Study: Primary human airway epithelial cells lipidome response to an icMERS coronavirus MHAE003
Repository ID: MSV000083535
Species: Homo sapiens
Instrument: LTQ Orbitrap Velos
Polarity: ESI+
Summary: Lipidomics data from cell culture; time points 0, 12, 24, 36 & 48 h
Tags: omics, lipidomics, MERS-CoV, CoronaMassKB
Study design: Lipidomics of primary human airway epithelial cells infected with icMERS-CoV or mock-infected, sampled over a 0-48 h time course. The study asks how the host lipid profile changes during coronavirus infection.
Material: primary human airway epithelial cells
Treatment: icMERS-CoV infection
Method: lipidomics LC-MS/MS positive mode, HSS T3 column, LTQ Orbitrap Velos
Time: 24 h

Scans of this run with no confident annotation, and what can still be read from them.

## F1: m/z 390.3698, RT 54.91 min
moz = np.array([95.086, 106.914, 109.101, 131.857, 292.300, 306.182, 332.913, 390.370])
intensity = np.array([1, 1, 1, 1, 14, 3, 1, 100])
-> Tentative formulas, best first: C26H48NO+ (56% of fragment height). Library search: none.

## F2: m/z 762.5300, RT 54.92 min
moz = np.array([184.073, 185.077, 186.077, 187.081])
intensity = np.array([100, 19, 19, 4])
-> Likely formula C40H76NO10P ([M+H]+, ion C40H77NO10P+). Class: Glycerophospholipids.
Peaks: 184.073: C5H15NO4P+

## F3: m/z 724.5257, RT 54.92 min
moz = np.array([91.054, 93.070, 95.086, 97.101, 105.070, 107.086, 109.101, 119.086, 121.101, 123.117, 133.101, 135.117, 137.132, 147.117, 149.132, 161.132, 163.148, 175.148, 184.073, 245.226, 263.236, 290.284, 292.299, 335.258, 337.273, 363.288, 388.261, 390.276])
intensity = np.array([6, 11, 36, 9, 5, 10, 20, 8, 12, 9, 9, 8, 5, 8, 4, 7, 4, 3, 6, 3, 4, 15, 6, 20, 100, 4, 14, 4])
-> Tentatively the lipid PE O-36:5 (C41H74NO7P, [M+H]+).
Peaks: 363.288: C23H39O3+; 337.273: C21H37O3+; 335.258: C21H35O3+; 292.299: C20H38N+; 290.284: C20H36N+; 263.236: C18H31O+; 184.073: C5H15NO4P+; 161.132: C12H17+; 149.132: C11H17+; 147.117: C11H15+; 137.132: C10H17+; 135.117: C10H15+; 133.101: C10H13+; 123.117: C9H15+; 121.101: C9H13+; 119.086: C9H11+; 109.101: C8H13+; 107.086: C8H11+; 105.070: C8H9+; 97.101: C7H13+; 95.086: C7H11+; 93.070: C7H9+; 91.054: C7H7+

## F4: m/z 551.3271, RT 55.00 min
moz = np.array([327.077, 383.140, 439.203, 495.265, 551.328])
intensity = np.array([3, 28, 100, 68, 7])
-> [M+H]+ of C34H47O4P; a weak lead is bis(2,4-ditert-butylphenyl) phenyl phosphate, CC(C)(C)c1ccc(OP(=O)(Oc2ccccc2)Oc2ccc(C(C)(C)C)cc2C(C)(C)C)c(C(C)(C)C)c1 or something close to it. Class: Organic phosphoric acids and derivatives.
Possible structures for C34H47O4P [M+H]+ (probability): bis(2,4-ditert-butylphenyl) phenyl phosphate, CC(C)(C)c1ccc(OP(=O)(Oc2ccccc2)Oc2ccc(C(C)(C)C)cc2C(C)(C)C)c(C(C)(C)C)c1 (0.34); not listed (0.66)
Peaks: 551.328: precursor; 495.265: C30H40O4P+ (C4H8 lost); 439.203: C26H32O4P+ (C8H16 lost); 383.140: C22H24O4P+ (C12H24 lost)

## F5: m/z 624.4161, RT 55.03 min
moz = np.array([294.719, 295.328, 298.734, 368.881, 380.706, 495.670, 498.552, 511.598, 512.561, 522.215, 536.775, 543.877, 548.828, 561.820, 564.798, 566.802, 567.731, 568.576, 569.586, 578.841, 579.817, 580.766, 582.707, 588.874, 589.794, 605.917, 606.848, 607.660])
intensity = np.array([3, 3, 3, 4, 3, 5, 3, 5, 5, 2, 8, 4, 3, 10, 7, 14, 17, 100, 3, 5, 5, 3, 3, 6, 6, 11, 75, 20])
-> Best ion formula, uncertain: C38H59NO4P+. Another ion of the same compound would help confirm this.

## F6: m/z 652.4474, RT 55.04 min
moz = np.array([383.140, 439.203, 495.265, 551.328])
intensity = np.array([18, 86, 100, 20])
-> Tentative formulas, best first: C40H63NO4P+ (100% of fragment height). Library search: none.

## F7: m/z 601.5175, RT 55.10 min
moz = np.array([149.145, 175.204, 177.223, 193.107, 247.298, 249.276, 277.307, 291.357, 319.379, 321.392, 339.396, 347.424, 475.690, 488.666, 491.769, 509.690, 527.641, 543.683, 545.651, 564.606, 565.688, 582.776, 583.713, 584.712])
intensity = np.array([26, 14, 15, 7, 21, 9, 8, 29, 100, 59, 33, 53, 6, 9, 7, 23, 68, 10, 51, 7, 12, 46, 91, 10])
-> Best ion formula, uncertain: C39H69O4+. A better scan would help confirm this.

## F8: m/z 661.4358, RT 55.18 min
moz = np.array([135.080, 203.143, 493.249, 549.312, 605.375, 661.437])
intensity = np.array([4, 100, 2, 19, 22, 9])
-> Best ion formula, uncertain: C42H62O4P+.
Possible structures for C42H61O4P [M+H]+ (probability): Cc1cc(CCCOp2oc3c(C(C)(C)C)cc(C(C)(C)C)cc3c3cc(C(C)(C)C)cc(C(C)(C)C)c3o2)cc(C(C)(C)C)c1O (0.43); not listed (0.57)
Peaks: 661.437: precursor; 605.375: C38H54O4P+ (C4H8 lost); 549.312: C34H46O4P+ (C8H16 lost); 203.143: C14H19O+; 135.080: C9H11O+

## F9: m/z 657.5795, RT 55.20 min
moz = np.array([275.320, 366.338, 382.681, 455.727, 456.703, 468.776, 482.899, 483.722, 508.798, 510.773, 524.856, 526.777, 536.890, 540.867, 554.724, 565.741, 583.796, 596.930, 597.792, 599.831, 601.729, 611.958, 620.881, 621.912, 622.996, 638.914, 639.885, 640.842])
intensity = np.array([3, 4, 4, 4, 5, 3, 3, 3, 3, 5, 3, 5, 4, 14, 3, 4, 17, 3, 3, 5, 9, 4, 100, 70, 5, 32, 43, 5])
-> Best ion formula, uncertain: C43H77O4+. A better scan would help confirm this.

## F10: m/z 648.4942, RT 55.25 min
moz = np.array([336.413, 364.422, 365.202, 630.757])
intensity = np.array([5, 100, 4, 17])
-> Ion formula C35H71NO7P+; adduct and structure open. A better scan would help confirm this.

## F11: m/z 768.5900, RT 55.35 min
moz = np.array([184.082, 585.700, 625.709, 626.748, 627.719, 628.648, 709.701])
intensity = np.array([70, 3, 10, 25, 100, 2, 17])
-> Best ion formula, uncertain: C44H83NO7P+. A better scan would help confirm this. Much of the strong signal is not assigned to this ion.

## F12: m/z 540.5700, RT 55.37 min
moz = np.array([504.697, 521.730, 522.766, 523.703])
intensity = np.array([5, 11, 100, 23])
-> Best ion formula, uncertain: C35H74NO2+.

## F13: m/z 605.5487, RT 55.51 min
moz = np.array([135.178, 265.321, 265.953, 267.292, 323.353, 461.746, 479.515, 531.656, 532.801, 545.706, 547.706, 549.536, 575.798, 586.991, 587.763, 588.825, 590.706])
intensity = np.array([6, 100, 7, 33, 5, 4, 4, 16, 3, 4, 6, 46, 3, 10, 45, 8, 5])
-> Ion formula C39H73O4+; adduct and structure open. A better scan would help confirm this.

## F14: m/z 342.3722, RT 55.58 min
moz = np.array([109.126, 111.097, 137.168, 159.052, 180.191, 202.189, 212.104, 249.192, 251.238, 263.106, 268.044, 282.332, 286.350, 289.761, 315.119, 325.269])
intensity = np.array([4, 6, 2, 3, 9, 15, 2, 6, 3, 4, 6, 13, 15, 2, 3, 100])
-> Ion formula C22H48NO+; adduct and structure open. A better scan would help confirm this. Much of the strong signal is not assigned to this ion.

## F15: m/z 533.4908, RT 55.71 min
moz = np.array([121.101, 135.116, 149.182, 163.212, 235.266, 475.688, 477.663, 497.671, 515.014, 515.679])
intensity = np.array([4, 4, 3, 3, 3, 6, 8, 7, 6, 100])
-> Ion formula C35H65O3+; adduct and structure open. A better scan would help confirm this. Much of the strong signal is not assigned to this ion.

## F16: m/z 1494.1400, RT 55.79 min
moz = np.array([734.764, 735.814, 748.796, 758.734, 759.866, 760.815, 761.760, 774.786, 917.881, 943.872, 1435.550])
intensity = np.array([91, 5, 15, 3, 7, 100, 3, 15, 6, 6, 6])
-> Best ion formula, uncertain: C80H164N2NaO16P2+. Another ion of the same compound would help confirm this. Much of the strong signal is not assigned to this ion.

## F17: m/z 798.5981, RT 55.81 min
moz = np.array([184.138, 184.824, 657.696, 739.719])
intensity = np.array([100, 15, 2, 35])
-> Best ion formula, uncertain: C45H85NO8P+. A better scan would help confirm this.

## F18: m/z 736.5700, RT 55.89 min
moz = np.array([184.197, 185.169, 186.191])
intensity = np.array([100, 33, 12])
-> Best ion formula, uncertain: C43H78NO8+. Much of the strong signal is not assigned to this ion.

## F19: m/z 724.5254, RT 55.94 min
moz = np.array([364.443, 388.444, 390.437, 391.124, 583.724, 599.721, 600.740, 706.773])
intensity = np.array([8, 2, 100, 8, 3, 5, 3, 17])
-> Best ion formula, uncertain: C41H75NO7P+. Much of the strong signal is not assigned to this ion.
